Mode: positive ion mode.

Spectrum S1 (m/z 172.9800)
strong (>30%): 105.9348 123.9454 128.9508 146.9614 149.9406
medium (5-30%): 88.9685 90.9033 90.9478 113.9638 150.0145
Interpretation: Reads as inorganic or metal-containing ion. tR 0.8 min.

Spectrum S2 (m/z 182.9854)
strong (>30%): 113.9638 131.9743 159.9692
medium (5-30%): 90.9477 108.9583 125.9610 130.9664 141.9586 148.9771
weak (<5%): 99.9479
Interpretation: Reads as inorganic or metal-containing ion. tR 0.5 min.

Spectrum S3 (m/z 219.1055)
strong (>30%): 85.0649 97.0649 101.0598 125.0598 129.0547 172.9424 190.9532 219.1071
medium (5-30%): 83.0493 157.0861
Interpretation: Low-mass fragments fit 157.0861 C8H13O3+, 129.0547 C6H9O3+, 101.0598 C5H9O2+, 97.0649 C6H9O+, 85.0649 C5H9O+, 83.0493 C5H7O+. Candidate ion formulas, none certain: C10H19O3S+ (72% of fragment height). tR 0.7 min.

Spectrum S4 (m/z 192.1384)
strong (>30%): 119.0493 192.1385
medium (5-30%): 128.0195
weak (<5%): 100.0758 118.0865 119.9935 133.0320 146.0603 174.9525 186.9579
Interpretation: Composition C12H18NO+; not identified further. Class: Benzene and substituted derivatives. This scan alone may not settle the call. tR 0.7 min.
Peak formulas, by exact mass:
- 100.0758 C5H10NO+ (loss of C7H8)
- 119.0493 C8H7O+ (loss of C4H11N)
- 192.1385 precursor

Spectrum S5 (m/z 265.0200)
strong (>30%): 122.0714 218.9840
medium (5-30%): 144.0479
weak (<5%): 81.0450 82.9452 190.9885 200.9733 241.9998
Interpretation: Reads as inorganic or metal-containing ion. This scan alone may not settle the call. tR 0.6 min.

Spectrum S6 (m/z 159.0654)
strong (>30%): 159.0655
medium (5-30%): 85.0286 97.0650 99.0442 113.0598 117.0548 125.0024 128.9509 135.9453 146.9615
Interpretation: Likely formula C7H10O4 ([M+H]+, ion C7H11O4+). tR 0.8 min.
Peak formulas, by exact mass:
- 85.0286 C4H5O2+ (loss of C3H6O2)
- 97.0650 C6H9O+ (loss of CH2O3)
- 99.0442 C5H7O2+ (loss of C2H4O2)
- 113.0598 C6H9O2+ (loss of CH2O2)
- 117.0548 C5H9O3+ (loss of C2H2O)
- 159.0655 precursor

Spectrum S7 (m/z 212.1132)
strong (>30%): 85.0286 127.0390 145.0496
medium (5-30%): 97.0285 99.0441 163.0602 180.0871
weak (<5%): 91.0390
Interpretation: Tentatively Methyl beta-galactoside, COC1OC(CO)C(O)C(O)C1O or a related isomer (C7H14O6, [M+NH4]+). Class: Organooxygen compounds. tR 0.8 min.
Structure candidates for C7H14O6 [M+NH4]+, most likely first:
- Methyl beta-galactoside, COC1OC(CO)C(O)C(O)C1O (51%)
- 1-(5-hydroxy-4-methoxy-1,3-dioxan-2-yl)ethane-1,2-diol, COC1OC(C(O)CO)OCC1O (11%)
- other (38%)
Peak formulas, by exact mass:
- 85.0286 C4H5O2+
- 97.0285 C5H5O2+
- 99.0441 C5H7O2+
- 127.0390 C6H7O3+ (loss of CH11NO3)
- 145.0496 C6H9O4+ (loss of CH9NO2)
- 163.0602 C6H11O5+ (loss of CH7NO)
- 180.0871 C6H14NO5+ (loss of CH4O)

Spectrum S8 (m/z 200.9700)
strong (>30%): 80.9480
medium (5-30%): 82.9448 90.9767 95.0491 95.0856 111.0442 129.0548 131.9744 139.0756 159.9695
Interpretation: Reads as inorganic or metal-containing ion. tR 0.6 min.

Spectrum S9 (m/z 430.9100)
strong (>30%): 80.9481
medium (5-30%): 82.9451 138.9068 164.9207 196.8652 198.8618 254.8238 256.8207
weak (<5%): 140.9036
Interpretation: Reads as inorganic or metal-containing ion. tR 0.6 min.

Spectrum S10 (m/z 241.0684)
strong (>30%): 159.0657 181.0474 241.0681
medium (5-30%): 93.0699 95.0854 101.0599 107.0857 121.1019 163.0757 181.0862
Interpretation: Tentative composition C9H14NaO6+. tR 0.8 min.
Structure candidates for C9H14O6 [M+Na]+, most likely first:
- triacetin, CC(=O)OCC(COC(C)=O)OC(C)=O (24%)
- dimethyl 3-acetyloxypentanedioate, COC(=O)CC(CC(=O)OC)OC(C)=O (8%)
- 3-acetyloxy-2-(acetyloxymethyl)-2-methylpropanoic acid, CC(=O)OCC(C)(COC(C)=O)C(=O)O (7%)
- 3,4-diacetyloxy-2-methylbutanoic acid, CC(=O)OCC(OC(C)=O)C(C)C(=O)O (3%)
- other (58%)
Peak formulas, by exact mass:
- 93.0699 C7H9+
- 95.0854 C7H11+
- 101.0599 C5H9O2+
- 159.0657 C7H11O4+ (loss of C2H3NaO2)
- 181.0474 C7H10NaO4+ (loss of C2H4O2)
- 241.0681 precursor

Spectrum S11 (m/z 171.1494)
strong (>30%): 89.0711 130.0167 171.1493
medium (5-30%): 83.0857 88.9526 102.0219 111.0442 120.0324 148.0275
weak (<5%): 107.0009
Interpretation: Likely formula C9H18N2O ([M+H]+, ion C9H19N2O+). tR 0.5 min.

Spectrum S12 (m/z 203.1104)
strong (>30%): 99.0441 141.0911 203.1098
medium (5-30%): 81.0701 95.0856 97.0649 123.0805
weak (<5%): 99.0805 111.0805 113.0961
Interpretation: Tentative composition C10H19O2S+. tR 0.6 min.
Peak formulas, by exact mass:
- 81.0701 C6H9+
- 95.0856 C7H11+
- 97.0649 C6H9O+
- 99.0441 C5H7O2+
- 99.0805 C6H11O+
- 123.0805 C8H11O+ (loss of C2H8OS)
- 141.0911 C8H13O2+ (loss of C2H6S)
- 203.1098 precursor

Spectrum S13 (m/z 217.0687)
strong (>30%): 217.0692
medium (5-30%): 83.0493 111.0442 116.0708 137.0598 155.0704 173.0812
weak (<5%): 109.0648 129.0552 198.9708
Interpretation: Low-mass fragments fit 109.0648 C7H9O+. tR 0.9 min.

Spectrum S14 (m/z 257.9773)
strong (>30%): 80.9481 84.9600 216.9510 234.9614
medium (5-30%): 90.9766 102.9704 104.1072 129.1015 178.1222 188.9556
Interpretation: Reads as inorganic or metal-containing ion. tR 0.6 min.

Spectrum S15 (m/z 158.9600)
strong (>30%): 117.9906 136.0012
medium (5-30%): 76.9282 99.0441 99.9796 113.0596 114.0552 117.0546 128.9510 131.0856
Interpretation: Reads as inorganic or metal-containing ion. This scan alone may not settle the call. tR 0.6 min.

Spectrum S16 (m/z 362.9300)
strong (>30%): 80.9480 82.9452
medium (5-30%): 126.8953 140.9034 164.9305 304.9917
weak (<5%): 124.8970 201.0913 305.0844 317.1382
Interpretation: Reads as inorganic or metal-containing ion. tR 0.6 min.

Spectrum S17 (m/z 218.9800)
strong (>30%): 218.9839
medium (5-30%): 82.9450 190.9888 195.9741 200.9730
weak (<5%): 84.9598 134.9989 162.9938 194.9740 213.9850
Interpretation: Reads as inorganic or metal-containing ion. tR 0.6 min.

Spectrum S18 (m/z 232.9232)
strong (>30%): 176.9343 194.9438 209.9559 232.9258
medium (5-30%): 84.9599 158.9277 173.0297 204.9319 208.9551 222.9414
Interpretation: Reads as inorganic or metal-containing ion. tR 0.5 min.

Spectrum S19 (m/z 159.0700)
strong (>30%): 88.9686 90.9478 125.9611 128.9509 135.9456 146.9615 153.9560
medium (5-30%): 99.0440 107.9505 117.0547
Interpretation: Reads as inorganic or metal-containing ion. tR 0.5 min.

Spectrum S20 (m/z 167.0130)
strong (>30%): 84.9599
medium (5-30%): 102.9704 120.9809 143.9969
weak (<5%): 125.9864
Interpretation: Reads as inorganic or metal-containing ion. tR 0.5 min.

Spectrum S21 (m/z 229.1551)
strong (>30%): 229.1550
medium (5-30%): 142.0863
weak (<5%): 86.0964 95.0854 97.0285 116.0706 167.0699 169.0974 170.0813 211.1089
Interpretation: Likely formula C11H20N2O3 ([M+H]+, ion C11H21N2O3+). tR 0.9 min.
Peak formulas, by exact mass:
- 86.0964 C5H12N+
- 95.0854 C7H11+
- 97.0285 C5H5O2+
- 116.0706 C5H10NO2+
- 142.0863 C7H12NO2+ (loss of C4H9NO)
- 169.0974 C8H13N2O2+ (loss of C3H8O)
- 170.0813 C8H12NO3+ (loss of C3H9N)
- 229.1550 precursor

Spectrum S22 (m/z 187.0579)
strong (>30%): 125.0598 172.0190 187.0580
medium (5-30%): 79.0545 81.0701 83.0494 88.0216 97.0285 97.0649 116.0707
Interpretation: Likely formula C6H12O5 ([M+Na]+, ion C6H12NaO5+). tR 0.9 min.

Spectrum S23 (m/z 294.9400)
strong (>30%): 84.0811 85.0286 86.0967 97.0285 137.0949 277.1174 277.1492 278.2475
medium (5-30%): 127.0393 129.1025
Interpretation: Reads as inorganic or metal-containing ion. This scan alone may not settle the call. tR 0.6 min.

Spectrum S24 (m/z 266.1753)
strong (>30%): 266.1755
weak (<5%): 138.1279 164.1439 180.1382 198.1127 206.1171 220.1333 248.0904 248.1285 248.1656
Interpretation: Composition C15H24NO3+; not identified further. This scan alone may not settle the call. tR 0.7 min.
Peak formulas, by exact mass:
- 138.1279 C9H16N+
- 164.1439 C11H18N+
- 180.1382 C11H18NO+ (loss of C4H6O2)
- 198.1127 C10H16NO3+ (loss of C5H8)
- 206.1171 C12H16NO2+ (loss of C3H8O)
- 220.1333 C13H18NO2+ (loss of C2H6O)
- 266.1755 precursor

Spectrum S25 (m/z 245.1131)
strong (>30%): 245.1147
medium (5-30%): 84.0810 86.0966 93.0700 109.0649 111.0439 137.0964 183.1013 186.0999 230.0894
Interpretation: Tentative composition C10H17N2O5+. tR 0.8 min.
Structure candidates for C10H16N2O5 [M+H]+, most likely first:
- Palythine, COC1=C(N)CC(O)(CO)CC1=NCC(=O)O (43%)
- other (57%)
Peak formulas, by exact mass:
- 84.0810 C5H10N+
- 86.0966 C5H12N+
- 93.0700 C7H9+
- 109.0649 C7H9O+
- 111.0439 C6H7O2+
- 137.0964 C9H13O+
- 230.0894 C9H14N2O5+•
- 245.1147 precursor

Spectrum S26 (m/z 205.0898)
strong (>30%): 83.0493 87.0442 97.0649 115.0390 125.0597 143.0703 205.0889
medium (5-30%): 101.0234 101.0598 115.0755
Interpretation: Tentative composition C9H17O3S+. This scan alone may not settle the call. tR 0.9 min.
Peak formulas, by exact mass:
- 83.0493 C5H7O+
- 87.0442 C4H7O2+
- 97.0649 C6H9O+
- 101.0234 C4H5O3+
- 101.0598 C5H9O2+
- 115.0390 C5H7O3+ (loss of C4H10S)
- 115.0755 C6H11O2+ (loss of C3H6OS)
- 125.0597 C7H9O2+ (loss of C2H8OS)
- 143.0703 C7H11O3+ (loss of C2H6S)
- 205.0889 precursor

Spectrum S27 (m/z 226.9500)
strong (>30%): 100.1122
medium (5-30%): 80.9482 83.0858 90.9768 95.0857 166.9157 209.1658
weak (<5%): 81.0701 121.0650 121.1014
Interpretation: Reads as inorganic or metal-containing ion. This scan alone may not settle the call. tR 0.6 min.

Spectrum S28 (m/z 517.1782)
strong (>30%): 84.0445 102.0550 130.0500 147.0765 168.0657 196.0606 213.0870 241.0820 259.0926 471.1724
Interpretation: Tentative composition C20H29N4O12+. tR 0.9 min.
Peak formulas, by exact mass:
- 84.0445 C4H6NO+
- 102.0550 C4H8NO2+
- 130.0500 C5H8NO3+
- 147.0765 C5H11N2O3+
- 168.0657 C8H10NO3+
- 196.0606 C9H10NO4+
- 213.0870 C9H13N2O4+
- 241.0820 C10H13N2O5+
- 259.0926 C10H15N2O6+
- 471.1724 C19H27N4O10+ (loss of CH2O2)

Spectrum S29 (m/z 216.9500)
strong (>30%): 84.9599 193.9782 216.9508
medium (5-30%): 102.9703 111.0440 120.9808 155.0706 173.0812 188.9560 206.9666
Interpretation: Reads as inorganic or metal-containing ion. tR 0.5 min.

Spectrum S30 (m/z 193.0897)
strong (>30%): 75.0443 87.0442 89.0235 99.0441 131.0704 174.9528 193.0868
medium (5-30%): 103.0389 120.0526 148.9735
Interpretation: Low-mass fragments fit 131.0704 C6H11O3+, 103.0389 C4H7O3+, 89.0235 C3H5O3+, 87.0442 C4H7O2+, 75.0443 C3H7O2+. tR 0.9 min.

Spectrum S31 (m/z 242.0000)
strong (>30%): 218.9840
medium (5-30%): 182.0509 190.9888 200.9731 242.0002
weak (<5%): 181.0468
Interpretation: Reads as inorganic or metal-containing ion. tR 0.6 min.

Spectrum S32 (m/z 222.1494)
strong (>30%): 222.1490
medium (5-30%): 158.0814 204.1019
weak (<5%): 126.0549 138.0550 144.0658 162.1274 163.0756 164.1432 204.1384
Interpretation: Tentative composition C13H20NO2+. This scan alone may not settle the call. tR 0.7 min.
Peak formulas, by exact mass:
- 126.0549 C6H8NO2+ (loss of C7H12)
- 138.0550 C7H8NO2+ (loss of C6H12)
- 162.1274 C11H16N+ (loss of C2H4O2)
- 163.0756 C10H11O2+ (loss of C3H9N)
- 164.1432 C11H18N+ (loss of C2H2O2)
- 204.1384 C13H18NO+ (loss of H2O)
- 222.1490 precursor

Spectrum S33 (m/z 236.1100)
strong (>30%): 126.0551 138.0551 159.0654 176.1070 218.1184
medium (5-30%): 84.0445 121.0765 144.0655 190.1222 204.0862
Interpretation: Low-mass fragments fit 84.0445 C4H6NO+. tR 0.6 min.

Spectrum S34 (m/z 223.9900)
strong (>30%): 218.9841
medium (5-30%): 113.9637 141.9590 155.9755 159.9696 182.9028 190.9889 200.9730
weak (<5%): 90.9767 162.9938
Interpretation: Reads as inorganic or metal-containing ion. tR 0.6 min.

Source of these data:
Source given for the study: environmental samples
Acquired on: Q Exactive
Study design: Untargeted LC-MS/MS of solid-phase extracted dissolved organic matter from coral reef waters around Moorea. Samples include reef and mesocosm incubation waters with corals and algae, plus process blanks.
Extract: solid-phase extraction (PPL)
Material: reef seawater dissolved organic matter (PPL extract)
Setting: coral reef, Moorea
Title: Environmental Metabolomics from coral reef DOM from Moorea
